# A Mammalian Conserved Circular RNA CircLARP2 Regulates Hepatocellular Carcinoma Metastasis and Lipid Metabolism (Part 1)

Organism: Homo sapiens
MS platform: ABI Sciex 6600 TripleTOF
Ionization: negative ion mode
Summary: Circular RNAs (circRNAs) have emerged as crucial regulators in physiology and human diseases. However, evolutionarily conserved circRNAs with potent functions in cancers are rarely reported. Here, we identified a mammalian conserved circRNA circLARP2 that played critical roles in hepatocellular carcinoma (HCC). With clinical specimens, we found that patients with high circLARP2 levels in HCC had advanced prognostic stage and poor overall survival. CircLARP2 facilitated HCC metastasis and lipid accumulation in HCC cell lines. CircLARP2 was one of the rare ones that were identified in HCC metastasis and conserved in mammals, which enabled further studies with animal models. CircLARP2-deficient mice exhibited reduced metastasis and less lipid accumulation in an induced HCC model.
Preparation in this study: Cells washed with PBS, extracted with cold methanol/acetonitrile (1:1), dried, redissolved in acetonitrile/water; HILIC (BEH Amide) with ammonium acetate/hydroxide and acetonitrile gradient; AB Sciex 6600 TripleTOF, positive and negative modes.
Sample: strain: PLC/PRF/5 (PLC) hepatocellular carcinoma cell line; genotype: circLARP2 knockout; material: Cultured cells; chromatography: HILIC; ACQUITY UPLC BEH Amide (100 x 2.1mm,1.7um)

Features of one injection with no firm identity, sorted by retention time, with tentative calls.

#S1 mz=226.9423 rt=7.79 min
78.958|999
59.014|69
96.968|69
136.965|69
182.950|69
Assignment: Likely inorganic or metal-containing ion. This scan alone may not settle the call. Confidence 0.78.

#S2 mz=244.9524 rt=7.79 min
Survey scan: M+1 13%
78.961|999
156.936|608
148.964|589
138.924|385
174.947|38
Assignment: Likely inorganic or metal-containing ion. Confidence 0.80.

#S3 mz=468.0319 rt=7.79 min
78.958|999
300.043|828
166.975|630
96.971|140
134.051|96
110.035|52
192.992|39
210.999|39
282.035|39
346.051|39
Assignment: Likely inorganic or metal-containing ion. Confidence 0.80.

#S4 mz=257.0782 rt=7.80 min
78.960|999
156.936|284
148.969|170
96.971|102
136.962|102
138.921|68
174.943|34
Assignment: Ion formula C10H13N2O6-; adduct and structure open. This ion alone may not settle the call. Some main peaks are unassigned, so the spectrum may be mixed.

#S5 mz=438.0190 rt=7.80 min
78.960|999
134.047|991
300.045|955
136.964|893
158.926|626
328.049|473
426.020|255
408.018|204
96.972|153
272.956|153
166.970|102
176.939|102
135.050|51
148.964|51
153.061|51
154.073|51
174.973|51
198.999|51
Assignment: Likely inorganic or metal-containing ion. This scan alone may not settle the call. Confidence 0.78.

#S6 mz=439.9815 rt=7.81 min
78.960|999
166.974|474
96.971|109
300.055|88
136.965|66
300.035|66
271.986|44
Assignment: Likely inorganic or metal-containing ion. Confidence 0.80.

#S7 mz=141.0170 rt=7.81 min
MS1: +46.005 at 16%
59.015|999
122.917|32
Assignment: Ion formula probably CH5N2O6-. May be an in-source fragment. Some main peaks are unassigned, so the spectrum may be mixed.

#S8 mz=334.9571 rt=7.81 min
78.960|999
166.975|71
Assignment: Ion formula probably C6H9O12P2-. Confidence 0.86.
Peaks:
166.975: C3H4O6P-
78.960: O3P-
Ranked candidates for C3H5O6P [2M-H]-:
Phosphoenolpyruvate, C=C(OP(=O)(O)O)C(=O)O: 0.28
O=P12OC(CO)C(O)(O1)O2: 0.05
(1-hydroxy-3-oxoprop-1-en-2-yl) dihydrogen phosphate, O=CC(=CO)OP(=O)(O)O: 0.04
CC1(O)OP2(=O)OC1(O)O2: 0.03
other: 0.60

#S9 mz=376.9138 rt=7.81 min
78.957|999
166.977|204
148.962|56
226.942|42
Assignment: Likely inorganic or metal-containing ion. This scan alone may not settle the call. Confidence 0.78.

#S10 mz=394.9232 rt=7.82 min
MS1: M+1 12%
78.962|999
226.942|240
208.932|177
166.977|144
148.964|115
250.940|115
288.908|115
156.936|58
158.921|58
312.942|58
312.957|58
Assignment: Likely inorganic or metal-containing ion. Confidence 0.80.

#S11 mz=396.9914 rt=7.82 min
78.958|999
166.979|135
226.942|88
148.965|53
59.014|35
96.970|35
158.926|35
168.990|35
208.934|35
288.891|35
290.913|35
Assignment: Likely inorganic or metal-containing ion. Confidence 0.80.

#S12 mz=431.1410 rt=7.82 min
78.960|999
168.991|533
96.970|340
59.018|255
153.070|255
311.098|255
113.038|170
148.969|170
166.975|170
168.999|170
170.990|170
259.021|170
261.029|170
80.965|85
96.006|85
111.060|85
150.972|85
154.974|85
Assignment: Ion formula probably C16H23N4O10-. This ion alone may not settle the call. Some main peaks are unassigned, so the spectrum may be mixed.

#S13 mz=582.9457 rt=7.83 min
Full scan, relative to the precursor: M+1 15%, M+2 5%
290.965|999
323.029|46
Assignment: Likely inorganic or metal-containing ion. Confidence 0.80.

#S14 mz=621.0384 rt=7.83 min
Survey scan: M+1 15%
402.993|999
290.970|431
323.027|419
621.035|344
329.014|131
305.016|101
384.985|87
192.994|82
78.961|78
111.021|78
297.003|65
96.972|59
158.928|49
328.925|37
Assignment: Likely formula C17H24N2O19P2 ([M-H]-, ion C17H23N2O19P2-). Class: Pyrimidine nucleotides. Confidence 0.89.
Peaks:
621.035: precursor
192.994: C4H7N2O3P2-
Ranked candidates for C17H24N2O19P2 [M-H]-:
CC(=O)OC1C(O)C(OP(=O)(O)OP(=O)(O)OCC2OC(n3ccc(=O)[nH]c3=O)C(O)C2O)OC(C(=O)O)C1O (in silico): 0.11
CC(=O)OC1C(C(=O)O)OC(OP(=O)(O)OP(=O)(O)OCC2OC(n3ccc(=O)[nH]c3=O)C(O)C2O)C(O)C1O (in silico): 0.05
CC(=O)OC1C(OP(=O)(O)OP(=O)(O)OCC2OC(n3ccc(=O)[nH]c3=O)C(O)C2O)OC(C(=O)O)C(O)C1O (in silico): 0.03
other: 0.81

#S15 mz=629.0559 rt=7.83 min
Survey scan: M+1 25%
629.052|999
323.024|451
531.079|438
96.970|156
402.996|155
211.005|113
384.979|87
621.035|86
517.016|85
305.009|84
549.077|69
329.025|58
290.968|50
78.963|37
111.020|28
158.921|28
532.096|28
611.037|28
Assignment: [M-H]- of C18H24N4O17P2; a weak lead is O=c1ccn(C2OC(COP(=O)(O)OC3C(OP(=O)(O)O)C(CO)OC3n3ccc(=O)[nH]c3=O)C(O)C2O)c(=O)[nH]1 or something close to it. Confidence 0.51.
Peaks:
629.052: precursor
611.037: C18H21N4O16P2-
531.079: C18H20N4O13P-
96.970: H2O4P-
